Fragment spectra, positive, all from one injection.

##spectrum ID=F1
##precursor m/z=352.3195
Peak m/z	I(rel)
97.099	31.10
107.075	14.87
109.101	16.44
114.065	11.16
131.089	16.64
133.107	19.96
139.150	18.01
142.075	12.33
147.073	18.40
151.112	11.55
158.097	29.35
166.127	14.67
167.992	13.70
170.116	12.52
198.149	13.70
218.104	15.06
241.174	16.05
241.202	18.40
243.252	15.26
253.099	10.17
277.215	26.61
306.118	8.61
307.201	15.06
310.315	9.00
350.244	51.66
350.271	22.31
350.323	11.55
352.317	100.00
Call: Fragments with one fitting formula: 109.101 C8H13+. Elutes at 474 s.

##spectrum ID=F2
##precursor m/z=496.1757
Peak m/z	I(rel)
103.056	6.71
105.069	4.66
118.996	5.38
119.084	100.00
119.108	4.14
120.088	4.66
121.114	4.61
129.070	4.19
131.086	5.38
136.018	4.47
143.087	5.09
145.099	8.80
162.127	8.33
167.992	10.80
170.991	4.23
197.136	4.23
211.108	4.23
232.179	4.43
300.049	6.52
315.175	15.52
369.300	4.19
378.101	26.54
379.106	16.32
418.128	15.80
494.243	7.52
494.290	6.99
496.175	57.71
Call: Precursor loses C6H6 to 418.128. Fragments with one fitting formula: 131.086 C10H11+. Elutes at 479 s.

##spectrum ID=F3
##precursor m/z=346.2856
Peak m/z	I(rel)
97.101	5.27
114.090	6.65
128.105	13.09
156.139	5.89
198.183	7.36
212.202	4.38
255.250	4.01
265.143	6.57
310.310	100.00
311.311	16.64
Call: Precursor loses HCl to 310.310. Fragments with one fitting formula: 156.139 C9H18NO+, 97.101 C7H13+. Elutes at 483 s.

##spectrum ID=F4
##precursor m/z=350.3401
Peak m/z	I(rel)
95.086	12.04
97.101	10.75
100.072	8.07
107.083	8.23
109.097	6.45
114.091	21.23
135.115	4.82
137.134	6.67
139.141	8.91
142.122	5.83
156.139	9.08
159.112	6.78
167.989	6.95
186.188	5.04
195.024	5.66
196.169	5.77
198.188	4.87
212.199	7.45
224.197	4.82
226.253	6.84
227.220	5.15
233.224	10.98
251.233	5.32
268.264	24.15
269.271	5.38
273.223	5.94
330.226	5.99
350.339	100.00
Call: Ranked ion formulas (unconfirmed): C23H44NO+, score 0.40. Fragments with one fitting formula: 156.139 C9H18NO+, 97.101 C7H13+, 95.086 C7H11+. Elutes at 488 s.

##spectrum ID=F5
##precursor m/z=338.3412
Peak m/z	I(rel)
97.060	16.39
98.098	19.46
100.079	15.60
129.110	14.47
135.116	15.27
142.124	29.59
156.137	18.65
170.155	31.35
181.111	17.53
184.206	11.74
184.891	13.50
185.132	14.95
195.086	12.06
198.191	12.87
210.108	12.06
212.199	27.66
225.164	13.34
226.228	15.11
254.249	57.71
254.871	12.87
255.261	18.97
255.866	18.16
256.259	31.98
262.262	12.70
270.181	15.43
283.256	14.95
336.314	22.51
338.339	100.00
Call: Best ion formula, uncertain: C22H44NO+. Much of the strong signal is not assigned to this ion. Elutes at 489 s.

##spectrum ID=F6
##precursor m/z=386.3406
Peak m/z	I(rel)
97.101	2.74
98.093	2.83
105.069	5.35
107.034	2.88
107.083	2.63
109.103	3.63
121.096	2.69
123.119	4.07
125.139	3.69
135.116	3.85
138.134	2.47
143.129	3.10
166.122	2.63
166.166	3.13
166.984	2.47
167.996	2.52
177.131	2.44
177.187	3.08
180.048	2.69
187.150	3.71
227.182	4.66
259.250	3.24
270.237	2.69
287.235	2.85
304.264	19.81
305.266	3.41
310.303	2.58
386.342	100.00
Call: Composition C26H44NO+; not identified further. This scan alone may not settle the call. Elutes at 492 s.

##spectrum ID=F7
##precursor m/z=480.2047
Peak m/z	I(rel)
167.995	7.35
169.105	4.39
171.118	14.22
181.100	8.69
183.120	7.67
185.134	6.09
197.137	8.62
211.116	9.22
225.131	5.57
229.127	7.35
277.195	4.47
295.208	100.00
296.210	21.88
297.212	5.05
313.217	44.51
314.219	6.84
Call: Best ion formula, uncertain: C25H38NO2S3+. Elutes at 493 s.
Annotated peaks: 169.105 C10H17S+; 171.118 C13H15+; 181.100 C14H13+; 183.120 C11H19S+; 197.137 C12H21S+; 211.116 C12H19OS+; 225.131 C13H21OS+; 229.127 C12H21O2S+; 295.208 C18H31OS+ loss of C7H7NOS2; 313.217 C18H33O2S+ loss of C7H5NS2

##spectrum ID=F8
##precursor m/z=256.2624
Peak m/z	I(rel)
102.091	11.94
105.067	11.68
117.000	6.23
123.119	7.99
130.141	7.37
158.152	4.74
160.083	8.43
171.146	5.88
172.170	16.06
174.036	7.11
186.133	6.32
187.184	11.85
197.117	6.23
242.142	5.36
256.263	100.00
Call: Best ion formula, uncertain: C16H34NO+. Possibly formed in the source. Elutes at 499 s.

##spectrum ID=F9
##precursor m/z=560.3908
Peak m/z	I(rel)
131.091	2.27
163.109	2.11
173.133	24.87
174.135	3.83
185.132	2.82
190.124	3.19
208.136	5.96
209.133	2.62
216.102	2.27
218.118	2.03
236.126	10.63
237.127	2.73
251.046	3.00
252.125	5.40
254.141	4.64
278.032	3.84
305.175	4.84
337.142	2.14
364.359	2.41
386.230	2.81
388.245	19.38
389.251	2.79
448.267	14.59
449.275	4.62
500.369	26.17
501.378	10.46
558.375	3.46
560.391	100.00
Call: C31H55NNaO6+; most likely C31H55NO6 as [M+Na]+. No structure assigned. Elutes at 504 s.
Annotated peaks: 163.109 C9H16NaO+; 173.133 C13H17+; 190.124 C12H16NO+; 209.133 C16H17+; 216.102 C13H14NO2+; 218.118 C13H16NO2+; 236.126 C11H19NNaO3+; 252.125 C13H18NO4+; 254.141 C13H20NO4+; 364.359 C24H46NO+ loss of C7H9NaO5; 386.230 C21H33NNaO4+ loss of C10H22O2; 388.245 C21H35NNaO4+ loss of C10H20O2; 448.267 C23H39NNaO6+ loss of C8H16; 449.275 C23H40NNaO6+•; 500.369 C29H51NNaO4+ loss of C2H4O2; 501.378 C29H52NNaO4+•; 560.391 C31H55NNaO6+ precursor

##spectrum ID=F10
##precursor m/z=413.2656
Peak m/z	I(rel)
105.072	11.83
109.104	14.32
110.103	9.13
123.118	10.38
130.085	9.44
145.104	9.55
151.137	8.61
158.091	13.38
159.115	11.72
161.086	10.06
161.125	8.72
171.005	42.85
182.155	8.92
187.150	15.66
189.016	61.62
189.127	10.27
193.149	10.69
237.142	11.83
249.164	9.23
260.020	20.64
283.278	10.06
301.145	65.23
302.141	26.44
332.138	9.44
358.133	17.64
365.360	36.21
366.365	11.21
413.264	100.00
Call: Composition C24H38NaO4+; not identified further. Elutes at 508 s.

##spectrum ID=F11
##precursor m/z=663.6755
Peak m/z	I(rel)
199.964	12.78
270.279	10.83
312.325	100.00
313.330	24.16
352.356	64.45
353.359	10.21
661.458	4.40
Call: Best ion formula, uncertain: C43H87N2O2+. Elutes at 511 s.
Annotated peaks: 270.279 C17H36NO+; 312.325 C20H42NO+; 352.356 C23H46NO+
Ranked candidates for C43H86N2O2 [M+H]+: N-[1-(icosanoylamino)propyl]icosanamide, CCCCCCCCCCCCCCCCCCCC(=O)NC(CC)NC(=O)CCCCCCCCCCCCCCCCCCC, p=42%; something else, p=58%

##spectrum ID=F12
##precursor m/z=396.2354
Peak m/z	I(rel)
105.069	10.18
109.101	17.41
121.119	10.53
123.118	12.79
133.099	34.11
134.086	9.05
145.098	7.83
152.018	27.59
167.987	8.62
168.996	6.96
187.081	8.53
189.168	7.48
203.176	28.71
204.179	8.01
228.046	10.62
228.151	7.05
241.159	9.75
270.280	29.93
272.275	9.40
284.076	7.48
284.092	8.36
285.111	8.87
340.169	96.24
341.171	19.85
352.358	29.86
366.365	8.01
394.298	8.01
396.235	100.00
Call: Unassigned. Elutes at 515 s.

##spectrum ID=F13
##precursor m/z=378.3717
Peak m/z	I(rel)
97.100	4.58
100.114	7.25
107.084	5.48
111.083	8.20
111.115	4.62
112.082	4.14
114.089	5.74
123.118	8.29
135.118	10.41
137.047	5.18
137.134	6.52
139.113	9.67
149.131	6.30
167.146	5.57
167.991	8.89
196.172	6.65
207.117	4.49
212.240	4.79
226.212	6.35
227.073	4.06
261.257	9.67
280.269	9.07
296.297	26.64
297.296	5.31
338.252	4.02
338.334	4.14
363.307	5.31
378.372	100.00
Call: Best ion formula, uncertain: C25H48NO+. Elutes at 517 s.

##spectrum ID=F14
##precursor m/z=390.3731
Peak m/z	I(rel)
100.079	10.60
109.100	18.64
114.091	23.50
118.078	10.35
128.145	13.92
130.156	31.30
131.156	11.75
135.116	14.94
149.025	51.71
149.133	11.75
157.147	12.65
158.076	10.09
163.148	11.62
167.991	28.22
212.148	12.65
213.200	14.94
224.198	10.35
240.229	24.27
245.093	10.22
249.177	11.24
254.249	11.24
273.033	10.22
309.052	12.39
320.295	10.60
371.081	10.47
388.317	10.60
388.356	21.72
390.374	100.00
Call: Fragments with one fitting formula: 149.133 C11H17+, 128.145 C8H18N+. Elutes at 523 s.

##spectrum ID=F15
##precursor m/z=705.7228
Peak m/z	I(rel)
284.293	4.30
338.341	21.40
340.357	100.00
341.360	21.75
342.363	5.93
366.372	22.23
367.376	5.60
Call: Best ion formula, uncertain: C46H93N2O2+. Likely class: Fatty Acyls. Elutes at 527 s.
Annotated peaks: 284.293 C18H38NO+; 338.341 C22H44NO+; 340.357 C22H46NO+; 366.372 C24H48NO+
Ranked candidates: CCCCCCCCCCCCCCCCCCCCCC(=O)NC(C)[N+](C)(C)C(=O)CCCCCCCCCCCCCCCCCCC as [M]+ (in silico), p=12%; N-[1-(docosanoylamino)ethyl]docosanamide, CCCCCCCCCCCCCCCCCCCCCC(=O)NC(C)NC(=O)CCCCCCCCCCCCCCCCCCCCC as [M+H]+, p=10%; something else, p=78%

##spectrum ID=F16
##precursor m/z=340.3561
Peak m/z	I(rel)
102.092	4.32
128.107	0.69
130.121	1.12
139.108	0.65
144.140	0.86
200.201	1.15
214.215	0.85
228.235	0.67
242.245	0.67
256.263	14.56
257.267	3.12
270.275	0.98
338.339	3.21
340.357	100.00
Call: Tentatively N-hexylhexadecanamide, CCCCCCCCCCCCCCCC(=O)NCCCCCC or a related isomer (C22H45NO, [M+H]+). This scan alone may not settle the call. Elutes at 535 s.
Annotated peaks: 102.092 C5H12NO+; 128.107 C7H14NO+; 200.201 C12H26NO+ loss of C10H20; 256.263 C16H34NO+ loss of C6H12; 340.357 C22H46NO+ precursor
Ranked candidates for C22H45NO [M+H]+: N-hexylhexadecanamide, CCCCCCCCCCCCCCCC(=O)NCCCCCC, p=64%; something else, p=36%

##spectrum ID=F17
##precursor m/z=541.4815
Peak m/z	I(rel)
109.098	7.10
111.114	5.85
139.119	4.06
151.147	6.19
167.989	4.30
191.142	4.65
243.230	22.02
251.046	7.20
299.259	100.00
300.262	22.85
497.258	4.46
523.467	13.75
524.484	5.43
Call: C33H65O5+; most likely C33H64O5 as [M+H]+. No structure assigned. Likely class: Glycerolipids. Elutes at 535 s.
Annotated peaks: 151.147 C11H19+; 299.259 C18H35O3+

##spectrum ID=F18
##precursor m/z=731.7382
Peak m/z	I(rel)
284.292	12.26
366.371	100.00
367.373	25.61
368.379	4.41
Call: Best ion formula, uncertain: C48H95N2O2+. This ion alone may not settle the call. Elutes at 535 s.
Annotated peaks: 366.371 C24H48NO+

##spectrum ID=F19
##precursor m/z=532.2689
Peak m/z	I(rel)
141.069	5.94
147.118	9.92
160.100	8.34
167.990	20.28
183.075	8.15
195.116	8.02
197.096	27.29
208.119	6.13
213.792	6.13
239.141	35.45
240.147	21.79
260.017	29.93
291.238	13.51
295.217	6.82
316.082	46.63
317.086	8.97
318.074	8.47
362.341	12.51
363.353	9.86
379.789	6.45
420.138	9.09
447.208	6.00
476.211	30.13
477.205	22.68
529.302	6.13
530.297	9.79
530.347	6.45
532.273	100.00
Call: Fragments with one fitting formula: 147.118 C11H15+. Elutes at 537 s.

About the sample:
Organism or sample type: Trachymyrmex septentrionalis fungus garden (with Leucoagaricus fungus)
Acquired on: maXis
Study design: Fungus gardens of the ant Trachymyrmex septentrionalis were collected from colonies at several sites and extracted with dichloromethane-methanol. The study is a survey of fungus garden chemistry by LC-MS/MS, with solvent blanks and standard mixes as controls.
Material: fungus garden
Setting: North Carolina (colony collection site)
Latitude and longitude as deposited: 34.92 N, 79.35 W
Health: healthy
Extract: dichloromethane-methanol 2:1
Method: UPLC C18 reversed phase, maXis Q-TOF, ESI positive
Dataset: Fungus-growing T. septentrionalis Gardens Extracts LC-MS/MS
